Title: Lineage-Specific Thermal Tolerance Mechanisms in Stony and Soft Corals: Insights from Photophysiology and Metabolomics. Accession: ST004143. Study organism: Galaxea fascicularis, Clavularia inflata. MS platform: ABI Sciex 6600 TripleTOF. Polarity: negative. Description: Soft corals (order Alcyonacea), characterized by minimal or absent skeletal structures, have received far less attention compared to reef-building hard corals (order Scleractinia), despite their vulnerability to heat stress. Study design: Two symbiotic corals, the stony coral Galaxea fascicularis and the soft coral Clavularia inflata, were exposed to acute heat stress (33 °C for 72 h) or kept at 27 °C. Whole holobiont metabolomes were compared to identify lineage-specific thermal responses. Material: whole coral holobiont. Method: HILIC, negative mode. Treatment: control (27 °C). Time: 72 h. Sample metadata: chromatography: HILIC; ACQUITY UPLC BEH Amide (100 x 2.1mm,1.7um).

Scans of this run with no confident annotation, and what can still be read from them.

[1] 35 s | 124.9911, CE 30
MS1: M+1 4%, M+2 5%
79.9586   50; 96.9616   100 [HO4S- hydrogen sulfate]
Result: Likely Ethyl sulfate, CCOS(=O)(=O)O (C2H6O4S, [M-H]-). Likely class: Organic sulfuric acids and derivatives.
Ranked candidates for C2H6O4S [M-H]-: Ethyl sulfate, CCOS(=O)(=O)O 0.80 | something else 0.20

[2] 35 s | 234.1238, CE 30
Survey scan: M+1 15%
52.0200   56 [C3H2N-]; 64.0184   20 [C4H2N-]; 65.0231   17; 65.9983   14 [C3NO-]; 80.9658   14;
82.0652   92 [C5H8N-]; 89.0274   11; 90.0325   21; 107.0012   19; 108.0049   5;
124.0414   35 [C6H6NO2-]; 126.0562   22 [C6H8NO2-]; 133.0142   6; 134.0246   17 [C7H4NO2-]; 160.0371   5;
160.0418   6 [C9H6NO2- (loss of C3H10N2)]; 161.0447   7; 161.0689   30; 162.0541   40 [C9H8NO2- (loss of C3H8N2)]; 180.0300   5;
206.0419   11; 207.1115   100 [C11H15N2O2- (loss of HCN)]
Result: C12H16N3O2-; most likely C12H17N3O2 as [M-H]-. No structure assigned.

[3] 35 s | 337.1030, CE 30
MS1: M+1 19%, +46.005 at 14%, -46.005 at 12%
54.0337   3; 65.9984   4 [C3NO-]; 87.0086   20 [C3H3O3-]; 97.0152   3; 98.0237   17 [C4H4NO2-];
99.0069   4 [C4H3O3-]; 112.0402   5 [C5H6NO2-]; 122.0263   9 [C6H4NO2-]; 126.0557   100 [C6H8NO2-]; 126.9863   4;
159.0228   6; 163.0261   13 [C5H7O6-]; 174.0455   5; 188.9902   4; 190.0368   14 [C6H8NO6-];
191.0456   41 [C9H7N2O3-]; 192.0655   8 [C10H10NO3-]; 200.9915   4; 215.9785   6; 218.0324   5 [C7H8NO7-];
262.0227   29; 264.0711   18
Result: Tentative composition C15H17N2O7-.

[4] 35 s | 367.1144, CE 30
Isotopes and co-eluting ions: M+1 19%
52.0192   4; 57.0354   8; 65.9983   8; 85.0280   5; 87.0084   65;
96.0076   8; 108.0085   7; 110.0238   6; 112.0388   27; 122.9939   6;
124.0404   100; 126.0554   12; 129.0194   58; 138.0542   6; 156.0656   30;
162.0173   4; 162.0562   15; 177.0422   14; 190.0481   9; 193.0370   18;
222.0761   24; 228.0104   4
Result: Reads as metal adduct ion.

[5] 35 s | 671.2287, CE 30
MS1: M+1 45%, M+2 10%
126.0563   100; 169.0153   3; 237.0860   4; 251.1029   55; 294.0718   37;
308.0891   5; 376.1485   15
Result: Tentative formulas, best first: C29H39N2O16- (score 0.22, explains 100%); C40H36N2O6P- (score 0.09, explains 100%). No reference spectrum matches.

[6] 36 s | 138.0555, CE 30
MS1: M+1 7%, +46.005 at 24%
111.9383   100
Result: Tentative composition C7H8NO2-. Some main peaks are unassigned, so the spectrum may be mixed.

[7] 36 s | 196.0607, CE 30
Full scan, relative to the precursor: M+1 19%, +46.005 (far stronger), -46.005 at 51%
65.9989   100 [C3NO-]; 71.0136   13 [C3H3O2-]; 112.0400   8 [C5H6NO2- (loss of C4H4O2)]
Result: Tentative composition C9H10NO4-. This ion alone may not settle the call.

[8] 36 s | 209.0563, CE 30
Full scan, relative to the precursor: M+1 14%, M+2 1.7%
41.9991   100 [CNO-]; 65.9984   43 [C3NO-]; 122.9951   4; 137.0095   3
Result: Tentative composition C9H9N2O4-. A better scan would help confirm this.

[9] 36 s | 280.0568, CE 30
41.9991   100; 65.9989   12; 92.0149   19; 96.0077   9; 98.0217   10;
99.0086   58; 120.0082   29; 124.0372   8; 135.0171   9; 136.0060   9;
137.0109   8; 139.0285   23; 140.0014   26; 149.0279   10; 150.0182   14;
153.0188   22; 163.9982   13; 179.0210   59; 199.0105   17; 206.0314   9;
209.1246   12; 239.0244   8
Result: Tentative formulas, best first: C11H10N3O6- (score 0.58, explains 80%). Top candidate: [M-H]- of C11H11N3O6. If C11H10N3O6-: fragments: 153.0188 C7H5O4-, 150.0182 C7H4NO3-, 99.0086 C4H3O3-, 96.0077 C4H2NO2-, 65.9989 C3NO-, 41.9991 CNO-. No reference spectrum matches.

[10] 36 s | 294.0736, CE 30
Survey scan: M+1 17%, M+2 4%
41.9991   80 [CNO-]; 65.9989   52 [C3NO-]; 68.9980   22 [C3HO2-]; 92.0136   19; 97.0294   26 [C5H5O2-];
99.0084   16 [C4H3O3-]; 109.0164   87; 112.0397   21 [C5H6NO2-]; 113.0237   17 [C5H5O3-]; 120.0089   45;
125.0246   25 [C6H5O3-]; 135.0201   13; 136.0040   24; 139.0274   13; 139.9996   33;
152.0352   15 [C7H6NO3-]; 153.0446   12; 167.0341   32 [C8H7O4-]; 179.0222   100; 193.0374   17;
199.0105   33; 206.0327   19
Result: Tentative composition C12H12N3O6-.

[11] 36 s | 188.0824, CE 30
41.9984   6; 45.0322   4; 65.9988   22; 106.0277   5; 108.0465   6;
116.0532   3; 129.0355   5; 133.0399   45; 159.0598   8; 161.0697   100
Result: Tentative composition C10H10N3O-. Some main peaks are unassigned, so the spectrum may be mixed.

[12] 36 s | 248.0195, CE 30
65.9990   100 [C3NO-]; 113.9356   3; 115.0410   6; 124.0090   4; 139.9366   7;
159.0329   6; 188.0715   5
Result: C11H6NO6-; most likely C11H7NO6 as [M-H]-. No structure assigned.

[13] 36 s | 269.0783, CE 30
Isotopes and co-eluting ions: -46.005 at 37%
65.9985   16 [C3NO-]; 67.0007   4; 92.0143   10; 112.0400   3; 120.0092   100;
149.0356   8 [C7H5N2O2-]; 150.0558   4
Result: Ion formula C11H13N2O6-; adduct and structure open. A better scan would help confirm this.

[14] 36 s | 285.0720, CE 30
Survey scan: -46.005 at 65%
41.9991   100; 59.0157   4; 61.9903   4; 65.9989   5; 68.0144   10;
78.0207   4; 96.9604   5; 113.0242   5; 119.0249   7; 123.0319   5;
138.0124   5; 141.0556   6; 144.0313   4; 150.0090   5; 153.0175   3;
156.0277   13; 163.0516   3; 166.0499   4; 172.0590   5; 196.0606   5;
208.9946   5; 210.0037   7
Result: Tentative formulas, best first: C11H13N2O7- (score 0.58, explains 80%). If C11H13N2O7-: assigned ions: 196.0606 C9H10NO4-, 144.0313 C5H6NO4-, 141.0556 C7H9O3-, 113.0242 C5H5O3-, 68.0144 C3H2NO-, 65.9989 C3NO-, 41.9991 CNO-. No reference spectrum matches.

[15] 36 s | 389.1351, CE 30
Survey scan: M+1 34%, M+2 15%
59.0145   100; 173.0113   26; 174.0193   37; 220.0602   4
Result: By mass alone: 59.0145 C2H3O2-. Tentative formulas, best first: C19H21N2O7- (score 0.50, explains 100%). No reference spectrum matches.

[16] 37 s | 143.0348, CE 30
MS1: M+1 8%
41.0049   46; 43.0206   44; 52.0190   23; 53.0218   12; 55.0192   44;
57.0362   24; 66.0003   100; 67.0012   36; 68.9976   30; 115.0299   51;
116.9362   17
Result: Tentative composition C6H7O4-. Some main peaks are unassigned, so the spectrum may be mixed.

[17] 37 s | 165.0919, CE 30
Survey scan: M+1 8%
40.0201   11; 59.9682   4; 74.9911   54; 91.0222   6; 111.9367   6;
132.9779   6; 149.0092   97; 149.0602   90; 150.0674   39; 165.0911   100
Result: C10H13O2-; most likely C10H14O2 as [M-H]-. No structure assigned.

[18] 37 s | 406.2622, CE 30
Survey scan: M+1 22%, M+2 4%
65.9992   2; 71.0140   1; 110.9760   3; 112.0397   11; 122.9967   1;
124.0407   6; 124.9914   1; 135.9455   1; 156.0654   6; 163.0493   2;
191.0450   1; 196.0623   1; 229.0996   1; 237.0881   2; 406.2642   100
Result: Tentative formulas, best first: C20H40NO5S- (score 0.63, explains 83%). Top candidate: [M-H]- of C20H41NO5S. If C20H40NO5S-: peaks explained: 156.0654 C7H10NO3-, 124.9914 C2H5O4S-, 124.0407 C6H6NO2-, 112.0397 C5H6NO2-, 110.9760 CH3O4S-, 71.0140 C3H3O2-, 65.9992 C3NO-. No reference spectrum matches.

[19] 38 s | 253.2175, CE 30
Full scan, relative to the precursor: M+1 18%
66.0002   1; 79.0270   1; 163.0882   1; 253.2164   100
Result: Tentative composition C16H29O2-.

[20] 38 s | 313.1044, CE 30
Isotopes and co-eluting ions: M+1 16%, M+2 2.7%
41.9988   65 [CNO-]; 57.9936   5 [CNO2-]; 65.0022   5 [C4HO-]; 111.0090   5 [C5H3O3-]; 111.0450   19 [C6H7O2-];
112.0033   3; 125.0252   13 [C6H5O3-]; 137.9949   11; 139.0397   24 [C7H7O3-]; 139.9990   15;
140.0340   5 [C6H6NO3-]; 167.0341   100 [C8H7O4-]; 183.0104   4; 183.0243   6 [C3H7N2O7-]; 184.0205   4;
213.0258   18; 213.0771   4 [C10H13O5-]; 253.2183   32; 256.2336   6; 258.0604   16 [C10H12NO7- (loss of C3H5N)]
Result: Tentative composition C13H17N2O7-.

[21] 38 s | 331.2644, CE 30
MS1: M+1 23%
59.0141   8 [C2H3O2-]; 71.0136   1 [C3H3O2-]; 83.0502   1 [C5H7O-]; 127.0764   1 [C7H11O2-]; 181.1251   1 [C11H17O2-];
205.1214   1 [C13H17O2-]; 219.1389   1 [C14H19O2-]; 233.2256   1 [C17H29- (loss of C5H6O2)]; 259.2410   2 [C19H31- (loss of C3H4O2)]; 287.2725   4 [C21H35- (loss of CO2)];
313.2529   4 [C22H33O- (loss of H2O)]; 329.2461   1; 331.2637   100 [C22H35O2- precursor]
Result: A weak lead: FA 22:4, C22H36O2, [M-H]-.

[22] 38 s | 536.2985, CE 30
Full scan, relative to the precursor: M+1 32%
78.9588   4 [O3P-]; 152.9955   6 [C3H6O5P-]; 156.0661   1 [C7H10NO3-]; 239.2368   1 [C16H31O-]; 308.2649   1;
375.2291   7 [C19H36O5P-]; 393.2415   26 [C19H38O6P-]; 421.2703   2 [C21H42O6P-]; 536.3004   100 [C25H47NO9P- precursor]
Result: C25H47NO9P-; most likely C25H48NO9P as [M-H]-. No structure assigned.
